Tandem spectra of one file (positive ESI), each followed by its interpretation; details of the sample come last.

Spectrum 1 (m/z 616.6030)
262.253 100 C18H32N+
263.256 80
280.263 17 C18H34NO+
250.252 12 C17H32N+
281.266 11
251.256 8
385.775 7
427.822 4
355.377 3
469.869 3
400.762 3
357.782 3
599.597 3
264.268 3
384.777 3
265.271 2
356.781 2
Annotation?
Probably Cer 41:2;O2, C41H79NO3, as [M+H-H2O]+. Estimated probability 0.74. RT 32.2 min.

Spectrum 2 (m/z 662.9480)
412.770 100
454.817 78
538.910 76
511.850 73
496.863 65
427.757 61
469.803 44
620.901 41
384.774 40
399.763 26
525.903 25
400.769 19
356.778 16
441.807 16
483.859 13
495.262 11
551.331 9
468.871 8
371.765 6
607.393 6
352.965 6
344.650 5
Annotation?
Reads as inorganic or metal-containing ion. Estimated probability 0.80. RT 32.3 min.

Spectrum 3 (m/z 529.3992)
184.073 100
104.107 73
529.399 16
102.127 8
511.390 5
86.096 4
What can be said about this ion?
Fragments with one fitting formula: 104.107 C5H14NO+, 102.127 C6H16N+. Commonly read as 104.107 (choline), though other structures fit. RT 32.5 min.

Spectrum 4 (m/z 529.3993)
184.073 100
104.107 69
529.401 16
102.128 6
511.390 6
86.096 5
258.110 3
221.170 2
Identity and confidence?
Formula candidates: C27H58N2NaO4S+, score 0.12. Fragments with one fitting formula: 104.107 C5H14NO+, 102.128 C6H16N+. Commonly read as 104.107 (choline), though other structures fit. RT 32.2 min.

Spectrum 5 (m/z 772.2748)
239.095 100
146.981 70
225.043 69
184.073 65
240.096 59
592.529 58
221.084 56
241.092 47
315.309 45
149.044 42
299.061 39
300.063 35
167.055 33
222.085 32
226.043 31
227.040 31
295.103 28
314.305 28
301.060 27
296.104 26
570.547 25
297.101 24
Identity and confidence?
Fragments with one fitting formula: 149.044 C5H9O5+. RT 32.4 min.

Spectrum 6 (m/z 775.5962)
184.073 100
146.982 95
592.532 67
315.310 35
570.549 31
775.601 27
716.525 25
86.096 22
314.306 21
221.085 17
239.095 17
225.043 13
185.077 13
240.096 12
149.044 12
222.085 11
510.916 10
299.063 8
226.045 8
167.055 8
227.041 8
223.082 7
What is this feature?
A weak lead: PC 34:2, C42H80NO8P, [M+NH4]+. RT 32.5 min.

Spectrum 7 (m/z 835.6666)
184.073 100
652.604 44
776.597 17
185.077 12
86.096 11 C5H12N+
146.982 10 C2H5NaO4P+
835.668 8 C47H93N2NaO6P+ (precursor)
What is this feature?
Ion formula probably C47H93N2NaO6P+. Estimated probability 0.60. RT 32.5 min.

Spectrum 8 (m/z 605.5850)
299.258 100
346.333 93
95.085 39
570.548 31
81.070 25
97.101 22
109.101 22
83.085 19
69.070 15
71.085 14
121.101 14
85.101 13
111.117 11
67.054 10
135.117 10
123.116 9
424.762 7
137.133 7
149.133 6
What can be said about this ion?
Losses from the precursor: H2O + NH3 to 570.548. Fragments with one fitting formula: 149.133 C11H17+, 135.117 C10H15+, 123.116 C9H15+, 121.101 C9H13+, 111.117 C8H15+, 109.101 C8H13+, 97.101 C7H13+, 95.085 C7H11+, 85.101 C6H13+, 83.085 C6H11+, 81.070 C6H9+, 71.085 C5H11+, 69.070 C5H9+, 67.054 C5H7+. RT 32.4 min.

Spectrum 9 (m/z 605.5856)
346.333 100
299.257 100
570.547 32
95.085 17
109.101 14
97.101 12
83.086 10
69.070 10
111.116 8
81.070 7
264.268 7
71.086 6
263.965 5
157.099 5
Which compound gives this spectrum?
Losses from the precursor: H2O + NH3 to 570.547. Fragments with one fitting formula: 111.116 C8H15+, 109.101 C8H13+, 97.101 C7H13+, 95.085 C7H11+, 83.086 C6H11+, 81.070 C6H9+, 71.086 C5H11+, 69.070 C5H9+. RT 32.1 min.

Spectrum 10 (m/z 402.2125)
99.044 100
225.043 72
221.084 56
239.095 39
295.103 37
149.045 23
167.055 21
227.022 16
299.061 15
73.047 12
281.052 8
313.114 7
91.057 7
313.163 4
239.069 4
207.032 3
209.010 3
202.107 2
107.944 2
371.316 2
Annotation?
Reads as siloxane background ion. Estimated probability 0.95. RT 32.1 min.

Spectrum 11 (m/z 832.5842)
184.073 100
649.516 67
146.982 31 C2H5NaO4P+
773.508 16 C43H75NaO8P+ (C3H9N lost)
86.096 16 C5H12N+
627.532 8
185.077 5
341.305 4 C21H41O3+
652.648 4
299.063 3
355.070 3
489.237 3
125.000 2
Which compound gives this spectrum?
Ion formula probably C46H84NNaO8P+. Class: Glycerophospholipids. Estimated probability 0.61. RT 32.2 min.

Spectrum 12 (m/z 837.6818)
184.073 100
655.619 76
779.611 40
86.096 15 C5H12N+
654.616 11
146.982 11 C2H5NaO4P+
185.077 4
778.608 3
615.624 2
Best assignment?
Ion formula probably C47H95N2NaO6P+. Estimated probability 0.74. RT 32.4 min.

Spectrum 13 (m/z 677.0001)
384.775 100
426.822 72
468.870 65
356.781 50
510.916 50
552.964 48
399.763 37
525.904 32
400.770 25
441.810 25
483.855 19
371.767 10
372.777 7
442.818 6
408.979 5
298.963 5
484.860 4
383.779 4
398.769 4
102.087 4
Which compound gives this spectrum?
Reads as inorganic or metal-containing ion. Estimated probability 0.80. RT 32.3 min.

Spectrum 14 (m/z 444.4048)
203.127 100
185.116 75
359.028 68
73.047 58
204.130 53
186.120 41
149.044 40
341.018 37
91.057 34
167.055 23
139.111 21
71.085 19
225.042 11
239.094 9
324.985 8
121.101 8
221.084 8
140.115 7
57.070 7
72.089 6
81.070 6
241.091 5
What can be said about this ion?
Ion C26H54NO4+, likely [M+NH4]+ of C26H50O4; structure open. Some main peaks are unassigned, so the spectrum may be mixed. RT 32.3 min.

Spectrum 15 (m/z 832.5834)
184.073 100 C5H15NO4P+
650.520 19
146.981 17
86.096 14 C5H12N+
650.600 11
185.077 11
774.546 7
649.515 3
628.537 3
What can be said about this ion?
Ion C48H83NO8P+, likely [M+H]+ of C48H82NO8P; structure open. Class: Glycerophospholipids. Estimated probability 0.85. RT 32.4 min.

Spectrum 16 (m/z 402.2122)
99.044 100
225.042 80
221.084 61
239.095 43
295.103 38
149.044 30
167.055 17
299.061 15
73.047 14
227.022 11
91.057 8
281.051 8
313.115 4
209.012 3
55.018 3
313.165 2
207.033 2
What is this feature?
Reads as siloxane background ion. Estimated probability 0.95. RT 32.3 min.

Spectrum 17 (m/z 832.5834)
184.073 100
649.513 39
146.981 14 C2H5NaO4P+
86.096 12 C5H12N+
773.505 7 C43H75NaO8P+ (C3H9N lost)
832.587 4 C46H84NNaO8P+ (precursor)
223.063 3
627.532 3
239.096 3
341.305 3
355.070 3
489.238 2
124.999 2
Best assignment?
Ion formula probably C46H84NNaO8P+. Class: Glycerophospholipids. Estimated probability 0.61. RT 32.4 min.

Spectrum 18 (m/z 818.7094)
184.073 100 C5H15NO4P+
185.077 24
186.078 17
86.096 7 C5H12N+
124.999 2
Best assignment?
Probably SM 41:1;O2, C46H93N2O6P, as [M+NH4]+. This ion alone may not settle the call. Estimated probability 0.77. RT 32.4 min.

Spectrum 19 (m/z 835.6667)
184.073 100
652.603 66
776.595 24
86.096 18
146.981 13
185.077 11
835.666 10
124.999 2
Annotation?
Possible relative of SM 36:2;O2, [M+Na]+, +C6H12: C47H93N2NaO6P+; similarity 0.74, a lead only. Fragments with one fitting formula: 86.096 C5H12N+. RT 32.2 min.

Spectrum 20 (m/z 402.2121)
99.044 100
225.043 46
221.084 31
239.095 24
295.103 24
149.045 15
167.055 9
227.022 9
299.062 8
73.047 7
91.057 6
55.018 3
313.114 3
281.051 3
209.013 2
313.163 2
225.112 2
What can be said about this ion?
Reads as siloxane background ion. Estimated probability 0.95. RT 32.5 min.

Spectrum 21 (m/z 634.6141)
262.253 100 C18H32N+
250.253 16 C17H32N+
280.263 14 C18H34NO+
616.603 6
264.268 5 C18H34N+
384.777 3
354.373 2
Annotation?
A weak lead: Cer 41:2;O2, C41H79NO3, [M+H]+. Estimated probability 0.67. RT 32.2 min.

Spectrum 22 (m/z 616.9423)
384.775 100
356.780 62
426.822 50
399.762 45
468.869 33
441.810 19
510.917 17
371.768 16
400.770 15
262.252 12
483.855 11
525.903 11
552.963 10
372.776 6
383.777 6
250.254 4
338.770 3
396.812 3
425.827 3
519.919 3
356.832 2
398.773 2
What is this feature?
Reads as inorganic or metal-containing ion. Estimated probability 0.80. RT 32.5 min.

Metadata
Species: Homo sapiens
Mass spectrometer: Orbitrap Eclipse
Material: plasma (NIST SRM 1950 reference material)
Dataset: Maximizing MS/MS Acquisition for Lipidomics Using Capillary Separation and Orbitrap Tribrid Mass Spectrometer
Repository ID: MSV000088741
